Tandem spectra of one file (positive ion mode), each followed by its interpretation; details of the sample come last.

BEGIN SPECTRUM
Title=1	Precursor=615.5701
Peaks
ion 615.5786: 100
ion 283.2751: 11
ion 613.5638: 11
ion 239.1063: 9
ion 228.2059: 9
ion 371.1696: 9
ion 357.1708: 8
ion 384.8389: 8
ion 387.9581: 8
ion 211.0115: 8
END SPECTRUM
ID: Tentative composition C38H76N2NaO2+. This ion alone may not settle the call. Retention time: 9.7 min.

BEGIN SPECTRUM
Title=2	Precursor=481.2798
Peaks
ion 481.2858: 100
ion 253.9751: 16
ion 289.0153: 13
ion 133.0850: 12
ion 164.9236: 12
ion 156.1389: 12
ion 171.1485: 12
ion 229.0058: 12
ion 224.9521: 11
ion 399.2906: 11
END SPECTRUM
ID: Tentative composition C30H38N2NaO2+. This ion alone may not settle the call. Retention time: 10.1 min.

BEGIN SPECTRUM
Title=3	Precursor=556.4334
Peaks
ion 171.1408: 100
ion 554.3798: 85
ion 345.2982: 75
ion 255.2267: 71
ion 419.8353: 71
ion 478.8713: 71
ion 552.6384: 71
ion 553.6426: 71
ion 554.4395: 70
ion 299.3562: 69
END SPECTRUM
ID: Tentative composition C28H62NO9+. This scan alone may not settle the call. Much of the strong signal is not assigned to this ion. Retention time: 10.3 min.

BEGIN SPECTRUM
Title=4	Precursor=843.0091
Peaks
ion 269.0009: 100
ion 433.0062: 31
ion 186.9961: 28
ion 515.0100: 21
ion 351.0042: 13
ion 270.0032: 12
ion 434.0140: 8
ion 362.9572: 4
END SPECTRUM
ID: Reads as salt cluster ion (C20H30O20Na11+). Estimated probability 0.83. Retention time: 10.7 min.

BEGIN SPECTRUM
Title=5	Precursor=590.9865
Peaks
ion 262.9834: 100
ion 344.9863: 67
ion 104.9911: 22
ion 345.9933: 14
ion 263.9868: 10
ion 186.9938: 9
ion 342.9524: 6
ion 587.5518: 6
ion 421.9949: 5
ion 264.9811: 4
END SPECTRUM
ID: Reads as inorganic or metal-containing ion. Estimated probability 0.80. Retention time: 10.7 min.

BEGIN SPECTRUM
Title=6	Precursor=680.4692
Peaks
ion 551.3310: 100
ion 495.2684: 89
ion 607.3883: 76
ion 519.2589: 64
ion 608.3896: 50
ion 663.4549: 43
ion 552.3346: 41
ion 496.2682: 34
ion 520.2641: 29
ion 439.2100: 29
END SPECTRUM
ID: Tentative composition C42H67NO4P+. This scan alone may not settle the call. Estimated probability 0.75. Retention time: 10.0 min.
Assigned peaks: 663.4549: C42H64O4P+; 608.3896: C37H55NO4P+; 607.3883: C38H56O4P+; 551.3310: C34H48O4P+; 495.2684: C30H40O4P+

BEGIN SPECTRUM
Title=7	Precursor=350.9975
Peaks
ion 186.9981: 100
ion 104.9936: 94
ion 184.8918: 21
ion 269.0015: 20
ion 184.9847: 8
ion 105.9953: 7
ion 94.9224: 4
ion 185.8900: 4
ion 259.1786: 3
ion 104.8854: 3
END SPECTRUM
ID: Reads as salt cluster ion (C8H12O8Na5+). This scan alone may not settle the call. Estimated probability 0.92. Retention time: 10.5 min.

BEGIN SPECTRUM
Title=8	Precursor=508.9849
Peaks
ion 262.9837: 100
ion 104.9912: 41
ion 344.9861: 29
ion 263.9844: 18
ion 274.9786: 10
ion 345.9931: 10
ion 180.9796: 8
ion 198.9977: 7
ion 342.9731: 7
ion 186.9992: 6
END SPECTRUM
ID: Reads as inorganic or metal-containing ion. Estimated probability 0.80. Retention time: 10.8 min.

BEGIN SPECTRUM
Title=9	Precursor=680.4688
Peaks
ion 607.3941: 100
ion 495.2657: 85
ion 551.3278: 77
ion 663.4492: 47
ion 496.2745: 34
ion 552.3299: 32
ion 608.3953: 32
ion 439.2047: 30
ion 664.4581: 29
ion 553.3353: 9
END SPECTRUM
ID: Tentative composition C42H67NO4P+. Estimated probability 0.63. Retention time: 10.4 min.
Assigned peaks: 663.4492: C42H64O4P+; 607.3941: C38H56O4P+; 551.3278: C34H48O4P+; 495.2657: C30H40O4P+; 439.2047: C26H32O4P+

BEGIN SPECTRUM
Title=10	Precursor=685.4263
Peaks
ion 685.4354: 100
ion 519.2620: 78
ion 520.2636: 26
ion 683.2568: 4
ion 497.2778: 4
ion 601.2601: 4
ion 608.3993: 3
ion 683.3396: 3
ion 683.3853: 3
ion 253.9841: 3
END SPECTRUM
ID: [M+Na]+ of C42H63O4P; best candidate, uncertain: Tris(2,4-di-tert-butylphenyl)phosphate, CC(C)(C)c1ccc(OP(=O)(Oc2ccc(C(C)(C)C)cc2C(C)(C)C)Oc2ccc(C(C)(C)C)cc2C(C)(C)C)c(C(C)(C)C)c1. This ion alone may not settle the call. Estimated probability 0.67. Retention time: 9.9 min.

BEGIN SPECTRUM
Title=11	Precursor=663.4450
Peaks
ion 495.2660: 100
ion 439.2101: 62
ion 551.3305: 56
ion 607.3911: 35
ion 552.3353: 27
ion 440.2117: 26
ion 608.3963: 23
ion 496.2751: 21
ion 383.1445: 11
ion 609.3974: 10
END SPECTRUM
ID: Tentative composition C42H64O4P+. This scan alone may not settle the call. Estimated probability 0.87. Retention time: 10.5 min.
Assigned peaks: 607.3911: C38H56O4P+; 551.3305: C34H48O4P+; 495.2660: C30H40O4P+; 383.1445: C22H24O4P+
Possible structures for C42H63O4P [M+H]+ (probability): 0.35 Tris(2,4-di-tert-butylphenyl)phosphate, CC(C)(C)c1ccc(OP(=O)(Oc2ccc(C(C)(C)C)cc2C(C)(C)C)Oc2ccc(C(C)(C)C)cc2C(C)(C)C)c(C(C)(C)C)c1; 0.06 tris(2,6-ditert-butylphenyl) phosphate, CC(C)(C)c1cccc(C(C)(C)C)c1OP(=O)(Oc1c(C(C)(C)C)cccc1C(C)(C)C)Oc1c(C(C)(C)C)cccc1C(C)(C)C; 0.03 tris(2,5-ditert-butylphenyl) phosphate, CC(C)(C)c1ccc(C(C)(C)C)c(OP(=O)(Oc2cc(C(C)(C)C)ccc2C(C)(C)C)Oc2cc(C(C)(C)C)ccc2C(C)(C)C)c1; 0.56 none of these

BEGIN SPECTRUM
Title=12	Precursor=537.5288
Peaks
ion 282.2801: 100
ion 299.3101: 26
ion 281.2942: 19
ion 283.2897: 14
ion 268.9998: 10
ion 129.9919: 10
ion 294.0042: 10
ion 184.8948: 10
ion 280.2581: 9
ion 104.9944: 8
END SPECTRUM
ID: Tentatively N-[2-(hexadecanoylamino)ethyl]hexadecanamide, CCCCCCCCCCCCCCCC(=O)NCCNC(=O)CCCCCCCCCCCCCCC or a related isomer (C34H68N2O2, [M+H]+). This scan alone may not settle the call. Estimated probability 0.69. Retention time: 9.8 min.
Assigned peaks: 282.2801: C18H36NO+; 281.2942: C18H37N2+
Possible structures for C34H68N2O2 [M+H]+ (probability): 0.69 N-[2-(hexadecanoylamino)ethyl]hexadecanamide, CCCCCCCCCCCCCCCC(=O)NCCNC(=O)CCCCCCCCCCCCCCC; 0.31 none of these

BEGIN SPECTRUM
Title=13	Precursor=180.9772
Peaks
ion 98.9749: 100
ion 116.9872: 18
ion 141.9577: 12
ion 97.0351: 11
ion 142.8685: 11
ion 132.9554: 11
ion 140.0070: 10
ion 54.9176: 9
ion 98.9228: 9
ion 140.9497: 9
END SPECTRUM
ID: Reads as inorganic or metal-containing ion. This scan alone may not settle the call. Estimated probability 0.77. Retention time: 10.8 min.

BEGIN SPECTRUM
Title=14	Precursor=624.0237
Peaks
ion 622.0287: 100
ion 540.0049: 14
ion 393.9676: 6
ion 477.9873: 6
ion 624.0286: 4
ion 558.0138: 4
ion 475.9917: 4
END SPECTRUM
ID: Reads as inorganic or metal-containing ion. This scan alone may not settle the call. Estimated probability 0.69. Retention time: 11.0 min.

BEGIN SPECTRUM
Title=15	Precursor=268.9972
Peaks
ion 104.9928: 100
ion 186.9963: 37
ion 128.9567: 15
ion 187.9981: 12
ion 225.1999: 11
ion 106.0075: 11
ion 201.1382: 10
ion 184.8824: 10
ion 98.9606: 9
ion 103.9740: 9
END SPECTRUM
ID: Reads as salt cluster ion (C6H9O6Na4+). Estimated probability 0.97. Retention time: 9.6 min.

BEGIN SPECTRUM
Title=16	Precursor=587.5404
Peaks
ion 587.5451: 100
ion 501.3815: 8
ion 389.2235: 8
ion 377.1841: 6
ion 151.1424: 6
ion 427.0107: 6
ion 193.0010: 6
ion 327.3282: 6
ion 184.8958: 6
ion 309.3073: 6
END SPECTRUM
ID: Tentative composition C36H72N2NaO2+. This ion alone may not settle the call. Retention time: 10.4 min.

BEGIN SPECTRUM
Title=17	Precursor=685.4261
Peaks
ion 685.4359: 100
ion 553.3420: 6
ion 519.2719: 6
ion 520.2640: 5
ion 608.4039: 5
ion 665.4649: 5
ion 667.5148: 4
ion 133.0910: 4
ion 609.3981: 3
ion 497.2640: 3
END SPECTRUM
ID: Tentative composition C42H63NaO4P+. This ion alone may not settle the call. Retention time: 10.3 min.

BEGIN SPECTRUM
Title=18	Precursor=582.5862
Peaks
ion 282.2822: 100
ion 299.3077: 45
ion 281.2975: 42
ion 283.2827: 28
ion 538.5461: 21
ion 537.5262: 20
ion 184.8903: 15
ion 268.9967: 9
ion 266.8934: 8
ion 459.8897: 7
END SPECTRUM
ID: Tentatively N-[2-(hexadecanoylamino)ethyl]octadecanamide, CCCCCCCCCCCCCCCCCC(=O)NCCNC(=O)CCCCCCCCCCCCCCC or a related isomer (C36H72N2O2, [M+NH4]+). This scan alone may not settle the call. Estimated probability 0.63. Retention time: 9.8 min.
Assigned peaks: 299.3077: C18H39N2O+; 282.2822: C18H36NO+; 281.2975: C18H37N2+
Possible structures for C36H72N2O2 [M+NH4]+ (probability): 0.63 N-[2-(hexadecanoylamino)ethyl]octadecanamide, CCCCCCCCCCCCCCCCCC(=O)NCCNC(=O)CCCCCCCCCCCCCCC; 0.37 none of these

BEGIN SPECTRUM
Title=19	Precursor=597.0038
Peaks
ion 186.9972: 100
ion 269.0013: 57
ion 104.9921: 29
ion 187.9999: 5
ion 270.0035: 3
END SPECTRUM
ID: Reads as salt cluster ion (C14H21O14Na8+). This scan alone may not settle the call. Estimated probability 0.79. Retention time: 10.7 min.

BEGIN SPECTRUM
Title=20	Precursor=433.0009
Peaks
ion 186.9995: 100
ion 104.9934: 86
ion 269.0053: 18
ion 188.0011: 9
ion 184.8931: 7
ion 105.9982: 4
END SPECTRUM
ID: Reads as salt cluster ion (C10H15O10Na6+). Estimated probability 0.87. Retention time: 10.6 min.

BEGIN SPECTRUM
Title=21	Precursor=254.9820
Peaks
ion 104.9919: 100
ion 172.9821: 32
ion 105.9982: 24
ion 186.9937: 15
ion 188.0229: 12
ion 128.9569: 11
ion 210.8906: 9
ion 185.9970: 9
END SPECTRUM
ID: Reads as salt cluster ion (C5H7O6Na4+). This scan alone may not settle the call. Estimated probability 0.95. Retention time: 10.6 min.

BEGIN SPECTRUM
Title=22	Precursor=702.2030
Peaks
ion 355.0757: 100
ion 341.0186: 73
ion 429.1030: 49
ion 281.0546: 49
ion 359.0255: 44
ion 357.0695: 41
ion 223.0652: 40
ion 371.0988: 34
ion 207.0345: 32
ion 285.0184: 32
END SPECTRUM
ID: Reads as siloxane background ion. This scan alone may not settle the call. Estimated probability 0.93. Retention time: 10.2 min.

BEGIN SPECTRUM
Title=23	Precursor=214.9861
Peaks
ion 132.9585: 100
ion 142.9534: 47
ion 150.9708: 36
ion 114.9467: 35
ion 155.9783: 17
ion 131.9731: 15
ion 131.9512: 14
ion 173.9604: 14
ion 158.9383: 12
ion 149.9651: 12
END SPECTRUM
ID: Reads as inorganic or metal-containing ion. Estimated probability 0.80. Retention time: 10.9 min.

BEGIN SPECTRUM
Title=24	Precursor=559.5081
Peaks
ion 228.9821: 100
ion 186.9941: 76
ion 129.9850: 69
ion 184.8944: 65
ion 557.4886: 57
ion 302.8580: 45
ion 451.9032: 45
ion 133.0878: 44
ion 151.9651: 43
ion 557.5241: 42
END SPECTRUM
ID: Tentative composition C34H68N2NaO2+. This ion alone may not settle the call. Retention time: 9.8 min.

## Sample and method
MS platform: impact
Study design: Marine sea surface water and sea spray aerosol samples were collected over a period of weeks in a mesocosm-type study (CAICE). Surface water was extracted on C18 or carbon (CARB) solid-phase filters and compared with aerosol samples by LC-MS.
Sample metadata: method: injection 20 uL; material: sea surface water; extract: carbon solid-phase filter
Data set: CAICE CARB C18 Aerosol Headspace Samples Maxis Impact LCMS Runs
